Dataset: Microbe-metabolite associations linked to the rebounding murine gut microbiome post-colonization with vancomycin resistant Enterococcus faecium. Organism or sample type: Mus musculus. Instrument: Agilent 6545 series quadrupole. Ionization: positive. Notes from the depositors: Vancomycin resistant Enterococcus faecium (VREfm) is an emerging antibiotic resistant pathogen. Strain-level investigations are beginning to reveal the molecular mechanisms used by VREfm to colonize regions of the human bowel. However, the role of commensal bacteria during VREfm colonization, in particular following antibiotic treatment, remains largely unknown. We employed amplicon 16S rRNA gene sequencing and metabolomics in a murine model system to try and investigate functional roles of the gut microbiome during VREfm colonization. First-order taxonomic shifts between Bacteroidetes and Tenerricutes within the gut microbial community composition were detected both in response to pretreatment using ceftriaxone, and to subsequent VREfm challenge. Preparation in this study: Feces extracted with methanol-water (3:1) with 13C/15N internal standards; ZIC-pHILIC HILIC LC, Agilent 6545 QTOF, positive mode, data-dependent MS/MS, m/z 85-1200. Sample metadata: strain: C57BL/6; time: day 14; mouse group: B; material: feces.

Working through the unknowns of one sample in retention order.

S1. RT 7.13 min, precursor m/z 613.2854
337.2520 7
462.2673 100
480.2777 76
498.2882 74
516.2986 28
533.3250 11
The ion is C26H49N2O10S2+.

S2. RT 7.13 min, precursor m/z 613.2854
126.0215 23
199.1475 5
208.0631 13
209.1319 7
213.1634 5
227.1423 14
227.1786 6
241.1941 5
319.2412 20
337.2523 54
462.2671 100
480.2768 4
The ion is C26H49N2O10S2+.
Peaks:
- 126.0215 = C2H8NO3S+
- 199.1475 = C15H19+
- 208.0631 = C7H14NO4S+
- 213.1634 = C16H21+
- 227.1423 = C16H19O+
- 227.1786 = C17H23+
- 241.1941 = C18H25+

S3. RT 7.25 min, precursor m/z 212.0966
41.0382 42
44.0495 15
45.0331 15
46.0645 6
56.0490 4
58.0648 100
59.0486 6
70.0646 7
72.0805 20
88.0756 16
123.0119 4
Likely C[N+](C)(CCO)CCCS(=O)(=O)[O-] (C7H18NO4S, [M]+).
Structure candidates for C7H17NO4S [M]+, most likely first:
- C[N+](C)(CCO)CCCS(=O)(=O)[O-] 0.81
- something else 0.19
Peaks:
- 41.0382 = C3H5+
- 44.0495 = C2H6N+
- 45.0331 = C2H5O+
- 46.0645 = C2H8N+
- 56.0490 = C3H6N+
- 58.0648 = C3H8N+ dimethyliminium
- 59.0486 = C3H7O+
- 70.0646 = C4H8N+
- 72.0805 = C4H10N+
- 88.0756 = C4H10NO+
- 123.0119 = C3H7O3S+ loss of C4H11NO

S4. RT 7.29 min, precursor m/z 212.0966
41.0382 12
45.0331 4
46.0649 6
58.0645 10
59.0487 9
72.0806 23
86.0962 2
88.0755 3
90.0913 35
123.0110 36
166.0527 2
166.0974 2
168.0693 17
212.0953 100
The ion is C7H18NO4S+. Class: Organic sulfonic acids and derivatives.
Structure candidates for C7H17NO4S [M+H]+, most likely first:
- C[N+](C)(CCO)CCCS(=O)(=O)[O-] 0.30
- something else 0.70
Peaks:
- 41.0382 = C3H5+
- 45.0331 = C2H5O+
- 46.0649 = C2H8N+
- 58.0645 = C3H8N+
- 59.0487 = C3H7O+
- 72.0806 = C4H10N+
- 86.0962 = C5H12N+
- 88.0755 = C4H10NO+
- 90.0913 = C4H12NO+
- 123.0110 = C3H7O3S+ loss of C4H11NO
- 166.0527 = C5H12NO3S+ loss of C2H6O
- 168.0693 = C5H14NO3S+ loss of C2H4O
- 212.0953 = precursor

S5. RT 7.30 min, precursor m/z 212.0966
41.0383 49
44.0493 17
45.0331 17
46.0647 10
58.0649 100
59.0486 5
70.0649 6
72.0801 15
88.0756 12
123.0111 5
Likely C[N+](C)(CCO)CCCS(=O)(=O)[O-] (C7H18NO4S, [M]+). Class: Organic sulfonic acids and derivatives.
Structure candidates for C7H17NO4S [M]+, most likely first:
- C[N+](C)(CCO)CCCS(=O)(=O)[O-] 0.81
- something else 0.19
Peaks:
- 41.0383 = C3H5+
- 44.0493 = C2H6N+
- 45.0331 = C2H5O+
- 46.0647 = C2H8N+
- 58.0649 = C3H8N+ dimethyliminium
- 59.0486 = C3H7O+
- 70.0649 = C4H8N+
- 72.0801 = C4H10N+
- 88.0756 = C4H10NO+
- 123.0111 = C3H7O3S+ loss of C4H11NO

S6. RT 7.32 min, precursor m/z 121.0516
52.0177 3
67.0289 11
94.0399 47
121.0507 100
Likely Purine, c1ncc2nc[nH]c2n1 (C5H4N4, [M+H]+).
Structure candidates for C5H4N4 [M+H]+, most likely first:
- Purine, c1ncc2nc[nH]c2n1 0.86
- something else 0.14
Peaks:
- 52.0177 = C3H2N+ loss of C2H3N3
- 67.0289 = C3H3N2+ loss of C2H2N2
- 94.0399 = C4H4N3+ loss of HCN
- 121.0507 = precursor

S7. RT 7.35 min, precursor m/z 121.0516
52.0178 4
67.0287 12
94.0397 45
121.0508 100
Likely Purine, c1ncc2nc[nH]c2n1 (C5H4N4, [M+H]+).
Structure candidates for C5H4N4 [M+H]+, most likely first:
- Purine, c1ncc2nc[nH]c2n1 0.86
- something else 0.14
Peaks:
- 52.0178 = C3H2N+ loss of C2H3N3
- 67.0287 = C3H3N2+ loss of C2H2N2
- 94.0397 = C4H4N3+ loss of HCN
- 121.0508 = precursor

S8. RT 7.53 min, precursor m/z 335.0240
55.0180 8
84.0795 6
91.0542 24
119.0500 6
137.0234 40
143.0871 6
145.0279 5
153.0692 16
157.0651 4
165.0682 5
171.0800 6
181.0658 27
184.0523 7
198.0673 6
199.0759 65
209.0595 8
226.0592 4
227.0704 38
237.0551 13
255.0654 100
Tentatively [3-(4-hydroxyphenyl)-4-oxochromen-7-yl] hydrogen sulfate, O=c1c(-c2ccc(O)cc2)coc2cc(OS(=O)(=O)O)ccc12 or a related isomer (C15H10O7S, [M+H]+).
Structure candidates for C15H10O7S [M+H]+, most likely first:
- [3-(4-hydroxyphenyl)-4-oxochromen-7-yl] hydrogen sulfate, O=c1c(-c2ccc(O)cc2)coc2cc(OS(=O)(=O)O)ccc12 0.15
- something else 0.85
Peaks:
- 55.0180 = C3H3O+
- 91.0542 = C7H7+
- 119.0500 = C8H7O+
- 137.0234 = C7H5O3+
- 145.0279 = C9H5O2+
- 153.0692 = C12H9+
- 157.0651 = C11H9O+
- 171.0800 = C12H11O+
- 199.0759 = C13H11O2+
- 209.0595 = C14H9O2+
- 227.0704 = C14H11O3+
- 237.0551 = C15H9O3+ loss of H2O4S
- 255.0654 = C15H11O4+ loss of SO3

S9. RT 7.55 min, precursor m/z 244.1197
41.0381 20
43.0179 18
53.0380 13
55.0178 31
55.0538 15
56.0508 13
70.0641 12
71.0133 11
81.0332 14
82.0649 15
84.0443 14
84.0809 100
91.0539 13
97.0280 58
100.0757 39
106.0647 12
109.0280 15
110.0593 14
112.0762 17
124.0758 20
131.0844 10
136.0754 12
The ion is C11H18NO5+. A better scan would help confirm this.
Structure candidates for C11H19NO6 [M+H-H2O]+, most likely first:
- O=C1CCCCN1CC1(O)OC(CO)C(O)C1O (in silico) 0.08
- O=C1CCCCN1CC1(O)OCC(O)C(O)C1O (in silico) 0.03
- something else 0.89
Peaks:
- 41.0381 = C3H5+
- 43.0179 = C2H3O+
- 53.0380 = C4H5+
- 55.0178 = C3H3O+
- 55.0538 = C4H7+
- 70.0641 = C4H8N+
- 71.0133 = C3H3O2+
- 81.0332 = C5H5O+
- 82.0649 = C5H8N+
- 84.0443 = C4H6NO+
- 84.0809 = C5H10N+
- 91.0539 = C7H7+
- 97.0280 = C5H5O2+
- 100.0757 = C5H10NO+
- 106.0647 = C7H8N+
- 109.0280 = C6H5O2+
- 110.0593 = C6H8NO+
- 112.0762 = C6H10NO+
- 124.0758 = C7H10NO+
- 136.0754 = C8H10NO+

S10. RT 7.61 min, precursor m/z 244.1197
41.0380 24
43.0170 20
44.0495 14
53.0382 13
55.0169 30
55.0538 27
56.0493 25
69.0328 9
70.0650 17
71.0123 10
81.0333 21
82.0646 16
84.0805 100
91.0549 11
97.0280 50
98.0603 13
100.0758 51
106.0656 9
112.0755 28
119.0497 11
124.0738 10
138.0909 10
The ion is C11H18NO5+. A better scan would help confirm this.
Structure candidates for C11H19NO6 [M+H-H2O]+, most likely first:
- O=C1CCCCN1CC1(O)OC(CO)C(O)C1O (in silico) 0.08
- O=C1CCCCN1CC1(O)OCC(O)C(O)C1O (in silico) 0.03
- something else 0.89
Peaks:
- 41.0380 = C3H5+
- 43.0170 = C2H3O+
- 44.0495 = C2H6N+
- 53.0382 = C4H5+
- 55.0169 = C3H3O+
- 55.0538 = C4H7+
- 56.0493 = C3H6N+
- 69.0328 = C4H5O+
- 70.0650 = C4H8N+
- 71.0123 = C3H3O2+
- 81.0333 = C5H5O+
- 82.0646 = C5H8N+
- 84.0805 = C5H10N+
- 91.0549 = C7H7+
- 97.0280 = C5H5O2+
- 98.0603 = C5H8NO+
- 100.0758 = C5H10NO+
- 106.0656 = C7H8N+
- 112.0755 = C6H10NO+
- 119.0497 = C8H7O+
- 138.0909 = C8H12NO+

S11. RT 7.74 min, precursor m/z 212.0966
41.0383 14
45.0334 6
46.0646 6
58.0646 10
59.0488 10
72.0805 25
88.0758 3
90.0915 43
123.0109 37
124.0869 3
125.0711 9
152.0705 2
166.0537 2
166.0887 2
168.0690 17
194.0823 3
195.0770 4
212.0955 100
The ion is C7H18NO4S+.
Structure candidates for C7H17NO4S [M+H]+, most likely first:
- C[N+](C)(CCO)CCCS(=O)(=O)[O-] 0.30
- something else 0.70
Peaks:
- 41.0383 = C3H5+
- 45.0334 = C2H5O+
- 46.0646 = C2H8N+
- 58.0646 = C3H8N+
- 59.0488 = C3H7O+
- 72.0805 = C4H10N+
- 88.0758 = C4H10NO+
- 90.0915 = C4H12NO+
- 123.0109 = C3H7O3S+ loss of C4H11NO
- 166.0537 = C5H12NO3S+ loss of C2H6O
- 166.0887 = C6H16NO2S+ loss of CH2O2
- 168.0690 = C5H14NO3S+ loss of C2H4O
- 212.0955 = precursor

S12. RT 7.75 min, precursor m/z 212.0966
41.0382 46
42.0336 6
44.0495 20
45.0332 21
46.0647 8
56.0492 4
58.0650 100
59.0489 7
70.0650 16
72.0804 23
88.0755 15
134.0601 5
Likely C[N+](C)(CCO)CCCS(=O)(=O)[O-] (C7H18NO4S, [M]+).
Structure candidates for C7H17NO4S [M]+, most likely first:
- C[N+](C)(CCO)CCCS(=O)(=O)[O-] 0.81
- something else 0.19
Peaks:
- 41.0382 = C3H5+
- 42.0336 = C2H4N+
- 44.0495 = C2H6N+
- 45.0332 = C2H5O+
- 46.0647 = C2H8N+
- 56.0492 = C3H6N+
- 58.0650 = C3H8N+ dimethyliminium
- 59.0489 = C3H7O+
- 70.0650 = C4H8N+
- 72.0804 = C4H10N+
- 88.0755 = C4H10NO+

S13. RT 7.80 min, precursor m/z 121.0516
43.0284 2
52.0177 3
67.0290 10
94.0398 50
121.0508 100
Likely Purine, c1ncc2nc[nH]c2n1 (C5H4N4, [M+H]+).
Structure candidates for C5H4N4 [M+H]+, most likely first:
- Purine, c1ncc2nc[nH]c2n1 0.86
- something else 0.14
Peaks:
- 52.0177 = C3H2N+ loss of C2H3N3
- 67.0290 = C3H3N2+ loss of C2H2N2
- 94.0398 = C4H4N3+ loss of HCN
- 121.0508 = precursor

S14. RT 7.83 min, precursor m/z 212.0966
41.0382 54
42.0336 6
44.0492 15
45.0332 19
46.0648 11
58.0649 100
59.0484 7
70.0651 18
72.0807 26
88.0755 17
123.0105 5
Likely C[N+](C)(CCO)CCCS(=O)(=O)[O-] (C7H18NO4S, [M]+).
Structure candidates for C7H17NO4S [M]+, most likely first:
- C[N+](C)(CCO)CCCS(=O)(=O)[O-] 0.81
- something else 0.19
Peaks:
- 41.0382 = C3H5+
- 42.0336 = C2H4N+
- 44.0492 = C2H6N+
- 45.0332 = C2H5O+
- 46.0648 = C2H8N+
- 58.0649 = C3H8N+ dimethyliminium
- 59.0484 = C3H7O+
- 70.0651 = C4H8N+
- 72.0807 = C4H10N+
- 88.0755 = C4H10NO+
- 123.0105 = C3H7O3S+ loss of C4H11NO

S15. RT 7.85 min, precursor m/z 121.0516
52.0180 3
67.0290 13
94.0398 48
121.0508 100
Likely Purine, c1ncc2nc[nH]c2n1 (C5H4N4, [M+H]+).
Structure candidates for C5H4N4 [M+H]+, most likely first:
- Purine, c1ncc2nc[nH]c2n1 0.86
- something else 0.14
Peaks:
- 52.0180 = C3H2N+ loss of C2H3N3
- 67.0290 = C3H3N2+ loss of C2H2N2
- 94.0398 = C4H4N3+ loss of HCN
- 121.0508 = precursor

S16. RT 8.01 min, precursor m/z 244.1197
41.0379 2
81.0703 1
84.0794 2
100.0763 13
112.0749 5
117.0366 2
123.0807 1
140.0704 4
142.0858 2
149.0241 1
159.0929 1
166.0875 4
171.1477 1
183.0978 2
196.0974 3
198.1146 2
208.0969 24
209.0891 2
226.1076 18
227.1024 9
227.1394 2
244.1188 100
Ion C11H18NO5+, likely [M+H]+ of C11H17NO5; structure open.
Peaks:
- 41.0379 = C3H5+
- 81.0703 = C6H9+
- 100.0763 = C5H10NO+
- 112.0749 = C6H10NO+
- 123.0807 = C8H11O+
- 140.0704 = C7H10NO2+
- 142.0858 = C7H12NO2+
- 149.0241 = C8H5O3+ loss of C3H13NO2
- 196.0974 = C10H14NO3+ loss of CH4O2
- 208.0969 = C11H14NO3+ loss of 2 H2O
- 226.1076 = C11H16NO4+ loss of H2O
- 244.1188 = precursor

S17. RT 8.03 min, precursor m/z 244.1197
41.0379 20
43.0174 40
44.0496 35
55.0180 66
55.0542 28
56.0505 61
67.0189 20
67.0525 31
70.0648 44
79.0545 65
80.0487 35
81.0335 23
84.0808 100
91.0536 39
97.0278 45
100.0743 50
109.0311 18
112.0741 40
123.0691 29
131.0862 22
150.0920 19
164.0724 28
Ion C11H18NO5+, likely [M+H]+ of C11H17NO5; structure open.
Peaks:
- 41.0379 = C3H5+
- 43.0174 = C2H3O+
- 44.0496 = C2H6N+
- 55.0180 = C3H3O+
- 55.0542 = C4H7+
- 70.0648 = C4H8N+
- 79.0545 = C6H7+
- 80.0487 = C5H6N+
- 81.0335 = C5H5O+
- 84.0808 = C5H10N+
- 91.0536 = C7H7+
- 97.0278 = C5H5O2+
- 131.0862 = C10H11+
- 150.0920 = C9H12NO+ loss of C2H6O4

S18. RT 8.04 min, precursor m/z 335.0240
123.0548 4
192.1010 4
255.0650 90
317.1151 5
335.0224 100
Ion C15H11O7S+, likely [M+H]+ of C15H10O7S; structure open. A better scan would help confirm this.
Structure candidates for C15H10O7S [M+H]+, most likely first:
- [3-(4-hydroxyphenyl)-4-oxochromen-7-yl] hydrogen sulfate, O=c1c(-c2ccc(O)cc2)coc2cc(OS(=O)(=O)O)ccc12 0.14
- something else 0.86
Peaks:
- 255.0650 = C15H11O4+ loss of SO3
- 335.0224 = precursor

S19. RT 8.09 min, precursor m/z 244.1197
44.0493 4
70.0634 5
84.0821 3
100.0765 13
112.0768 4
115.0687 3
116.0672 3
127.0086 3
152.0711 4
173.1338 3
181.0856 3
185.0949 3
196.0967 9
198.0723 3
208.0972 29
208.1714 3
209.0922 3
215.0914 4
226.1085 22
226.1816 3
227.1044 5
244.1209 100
Mass differences fit H2O to 226.1085, 2 H2O to 208.0972, C5H8O4 to 112.0768. Fragments with one fitting formula: 44.0493 C2H6N+.

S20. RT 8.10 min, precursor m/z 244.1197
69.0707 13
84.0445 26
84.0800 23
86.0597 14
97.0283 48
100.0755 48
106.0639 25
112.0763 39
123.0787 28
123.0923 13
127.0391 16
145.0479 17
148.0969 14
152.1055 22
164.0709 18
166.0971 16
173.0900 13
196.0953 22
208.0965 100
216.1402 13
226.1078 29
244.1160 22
Tentative composition C11H18NO5+.
Peaks:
- 69.0707 = C5H9+
- 84.0445 = C4H6NO+
- 84.0800 = C5H10N+
- 86.0597 = C4H8NO+
- 97.0283 = C5H5O2+
- 100.0755 = C5H10NO+
- 112.0763 = C6H10NO+
- 127.0391 = C6H7O3+
- 148.0969 = C6H14NO3+ loss of C5H4O2
- 164.0709 = C9H10NO2+ loss of C2H8O3
- 208.0965 = C11H14NO3+ loss of 2 H2O
- 226.1078 = C11H16NO4+ loss of H2O
- 244.1160 = precursor

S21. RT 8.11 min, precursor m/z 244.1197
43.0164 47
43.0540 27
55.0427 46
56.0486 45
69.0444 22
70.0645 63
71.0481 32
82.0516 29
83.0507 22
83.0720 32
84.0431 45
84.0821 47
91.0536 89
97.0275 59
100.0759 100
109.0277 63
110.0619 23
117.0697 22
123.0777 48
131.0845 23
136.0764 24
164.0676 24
Tentative composition C11H18NO5+. A better scan would help confirm this.
Peaks:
- 43.0540 = C3H7+
- 56.0486 = C3H6N+
- 70.0645 = C4H8N+
- 71.0481 = C4H7O+
- 91.0536 = C7H7+
- 97.0275 = C5H5O2+
- 100.0759 = C5H10NO+
- 109.0277 = C6H5O2+
- 117.0697 = C9H9+
- 131.0845 = C10H11+
- 136.0764 = C8H10NO+

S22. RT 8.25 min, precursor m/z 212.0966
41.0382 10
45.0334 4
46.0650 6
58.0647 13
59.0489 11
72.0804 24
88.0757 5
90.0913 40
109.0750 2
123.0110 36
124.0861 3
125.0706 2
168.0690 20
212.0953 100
The ion is C7H18NO4S+.
Structure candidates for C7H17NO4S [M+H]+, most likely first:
- C[N+](C)(CCO)CCCS(=O)(=O)[O-] 0.30
- something else 0.70
Peaks:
- 41.0382 = C3H5+
- 45.0334 = C2H5O+
- 46.0650 = C2H8N+
- 58.0647 = C3H8N+
- 59.0489 = C3H7O+
- 72.0804 = C4H10N+
- 88.0757 = C4H10NO+
- 90.0913 = C4H12NO+
- 123.0110 = C3H7O3S+ loss of C4H11NO
- 168.0690 = C5H14NO3S+ loss of C2H4O
- 212.0953 = precursor
